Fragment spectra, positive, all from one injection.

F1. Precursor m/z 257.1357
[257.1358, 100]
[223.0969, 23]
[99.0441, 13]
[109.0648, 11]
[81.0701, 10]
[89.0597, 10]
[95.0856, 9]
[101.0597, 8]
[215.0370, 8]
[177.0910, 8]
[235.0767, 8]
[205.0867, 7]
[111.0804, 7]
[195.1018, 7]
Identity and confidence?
Ion C11H22NaO5+, likely [M+Na]+ of C11H22O5; structure open. This ion alone may not settle the call. Estimated probability 0.89. It comes off at 2.0 min.
Peak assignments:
  81.0701: C6H9+ loss of C5H13NaO5
  89.0597: C4H9O2+ loss of C7H13NaO3
  95.0856: C7H11+ loss of C4H11NaO5
  99.0441: C5H7O2+ loss of C6H15NaO3
  101.0597: C5H9O2+ loss of C6H13NaO3
  109.0648: C7H9O+ loss of C4H13NaO4
  111.0804: C7H11O+ loss of C4H11NaO4
  257.1358: precursor

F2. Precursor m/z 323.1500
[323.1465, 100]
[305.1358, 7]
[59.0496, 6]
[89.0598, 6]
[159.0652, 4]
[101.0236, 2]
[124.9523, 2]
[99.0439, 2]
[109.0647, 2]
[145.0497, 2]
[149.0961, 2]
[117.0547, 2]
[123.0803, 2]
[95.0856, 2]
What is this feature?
Tentative composition C17H23O6+. A better scan would help confirm this. Estimated probability 0.76. It comes off at 2.1 min.
Peak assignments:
  59.0496: C3H7O+
  89.0598: C4H9O2+
  95.0856: C7H11+
  99.0439: C5H7O2+
  101.0236: C4H5O3+
  109.0647: C7H9O+
  117.0547: C5H9O3+
  123.0803: C8H11O+
  145.0497: C6H9O4+ loss of C11H14O2
  149.0961: C10H13O+ loss of C7H10O5
  159.0652: C7H11O4+ loss of C10H12O2
  323.1465: precursor

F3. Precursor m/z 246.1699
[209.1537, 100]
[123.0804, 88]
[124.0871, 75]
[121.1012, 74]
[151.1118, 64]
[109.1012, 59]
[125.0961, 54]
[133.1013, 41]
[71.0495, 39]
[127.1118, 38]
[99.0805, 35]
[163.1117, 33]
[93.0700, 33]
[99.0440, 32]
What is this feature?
Ion C12H24NO4+, likely [M+NH4]+ of C12H20O4; structure open. Estimated probability 0.78. It comes off at 2.1 min.
Peak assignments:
  71.0495: C4H7O+ loss of C8H17NO3
  93.0700: C7H9+ loss of C5H15NO4
  99.0440: C5H7O2+ loss of C7H17NO2
  99.0805: C6H11O+ loss of C6H13NO3
  109.1012: C8H13+ loss of C4H11NO4
  121.1012: C9H13+ loss of C3H11NO4
  123.0804: C8H11O+ loss of C4H13NO3
  125.0961: C8H13O+ loss of C4H11NO3
  127.1118: C8H15O+ loss of C4H9NO3
  133.1013: C10H13+ loss of C2H11NO4
  151.1118: C10H15O+ loss of C2H9NO3
  163.1117: C11H15O+ loss of CH9NO3

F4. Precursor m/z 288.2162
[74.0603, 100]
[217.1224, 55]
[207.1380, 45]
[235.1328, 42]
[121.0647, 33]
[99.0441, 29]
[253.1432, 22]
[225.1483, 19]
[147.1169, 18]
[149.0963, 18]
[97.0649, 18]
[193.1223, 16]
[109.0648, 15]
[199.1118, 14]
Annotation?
Tentative composition C15H30NO4+. A better scan would help confirm this. Estimated probability 0.78. It comes off at 2.0 min.
Peak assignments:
  97.0649: C6H9O+ loss of C9H21NO3
  99.0441: C5H7O2+ loss of C10H23NO2
  109.0648: C7H9O+ loss of C8H21NO3
  121.0647: C8H9O+ loss of C7H21NO3
  147.1169: C11H15+ loss of C4H15NO4
  149.0963: C10H13O+ loss of C5H17NO3
  193.1223: C12H17O2+ loss of C3H13NO2
  207.1380: C13H19O2+ loss of C2H11NO2
  225.1483: C13H21O3+ loss of C2H9NO

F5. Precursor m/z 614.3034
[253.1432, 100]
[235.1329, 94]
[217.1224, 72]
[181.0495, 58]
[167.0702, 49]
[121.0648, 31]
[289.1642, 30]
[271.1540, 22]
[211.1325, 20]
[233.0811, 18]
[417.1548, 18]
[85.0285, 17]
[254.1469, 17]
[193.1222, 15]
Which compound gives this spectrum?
[M+NH4]+ of C26H44O15; a weak lead is CC(CC=CCC(C)C(CC(=O)O)OC1OC(COC2OC(C)C(O)C(O)C2O)C(O)C(O)C1O)C(O)CC(=O)O or something close to it. Estimated probability 0.51. It comes off at 2.1 min.
Candidates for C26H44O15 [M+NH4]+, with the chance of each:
  CC(CC=CCC(C)C(CC(=O)O)OC1OC(COC2OC(C)C(O)C(O)C2O)C(O)C(O)C1O)C(O)CC(=O)O, p=0.12
  not listed, p=0.88
Peak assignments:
  85.0285: C4H5O2+
  121.0648: C8H9O+
  167.0702: C9H11O3+
  181.0495: C9H9O4+
  193.1222: C12H17O2+
  211.1325: C12H19O3+
  217.1224: C14H17O2+
  233.0811: C13H13O4+
  235.1329: C14H19O3+
  253.1432: C14H21O4+
  271.1540: C14H23O5+
  289.1642: C14H25O6+

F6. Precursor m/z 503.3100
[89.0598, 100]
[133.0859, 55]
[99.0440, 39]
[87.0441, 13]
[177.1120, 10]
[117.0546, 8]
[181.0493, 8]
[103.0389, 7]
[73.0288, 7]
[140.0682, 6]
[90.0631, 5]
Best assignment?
[M+H]+ of C22H46O12, probably undecaethylene glycol, OCCOCCOCCOCCOCCOCCOCCOCCOCCOCCOCCO. Estimated probability 0.89. It comes off at 2.1 min.
Candidates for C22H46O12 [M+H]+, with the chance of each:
  undecaethylene glycol, OCCOCCOCCOCCOCCOCCOCCOCCOCCOCCOCCO, p=0.89
  not listed, p=0.11
Peak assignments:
  73.0288: C3H5O2+
  87.0441: C4H7O2+
  89.0598: C4H9O2+ (*CCOCCO)
  99.0440: C5H7O2+
  103.0389: C4H7O3+
  117.0546: C5H9O3+
  133.0859: C6H13O3+ (*CCOCCOCCO)
  177.1120: C8H17O4+ (*CCOCCOCCOCCO)
  181.0493: C9H9O4+

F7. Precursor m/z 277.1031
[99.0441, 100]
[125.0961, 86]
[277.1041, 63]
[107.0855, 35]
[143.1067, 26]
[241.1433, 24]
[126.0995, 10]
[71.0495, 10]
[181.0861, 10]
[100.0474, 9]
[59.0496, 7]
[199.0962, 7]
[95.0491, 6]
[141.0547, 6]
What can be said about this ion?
Tentative composition C13H18NaO5+. A better scan would help confirm this. Estimated probability 0.64. It comes off at 2.1 min.
Peak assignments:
  59.0496: C3H7O+
  71.0495: C4H7O+
  95.0491: C6H7O+ loss of C7H11NaO4
  99.0441: C5H7O2+ loss of C8H11NaO3
  107.0855: C8H11+ loss of C5H7NaO5
  125.0961: C8H13O+ loss of C5H5NaO4
  141.0547: C7H9O3+ loss of C6H9NaO2
  143.1067: C8H15O2+ loss of C5H3NaO3
  181.0861: C10H13O3+ loss of C3H5NaO2
  199.0962: C10H15O4+ loss of C3H3NaO
  277.1041: precursor

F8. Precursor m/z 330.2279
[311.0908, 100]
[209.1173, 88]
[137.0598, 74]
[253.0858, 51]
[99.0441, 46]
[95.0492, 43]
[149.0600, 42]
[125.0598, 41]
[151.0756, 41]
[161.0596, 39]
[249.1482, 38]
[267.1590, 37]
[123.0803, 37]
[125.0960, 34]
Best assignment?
Tentative composition C17H32NO5+. A better scan would help confirm this. Estimated probability 0.65. It comes off at 2.1 min.
Peak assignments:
  95.0492: C6H7O+
  99.0441: C5H7O2+
  123.0803: C8H11O+
  125.0598: C7H9O2+
  125.0960: C8H13O+
  137.0598: C8H9O2+ loss of C9H23NO3
  149.0600: C9H9O2+ loss of C8H23NO3
  151.0756: C9H11O2+ loss of C8H21NO3
  161.0596: C10H9O2+ loss of C7H23NO3
  249.1482: C15H21O3+ loss of C2H11NO2
  267.1590: C15H23O4+ loss of C2H9NO

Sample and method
Source: Homo sapiens
Instrument: Q Exactive
Method: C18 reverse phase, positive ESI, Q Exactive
Time: day 3
Material: feces
Extract: ethanol-water (9:1)
MassIVE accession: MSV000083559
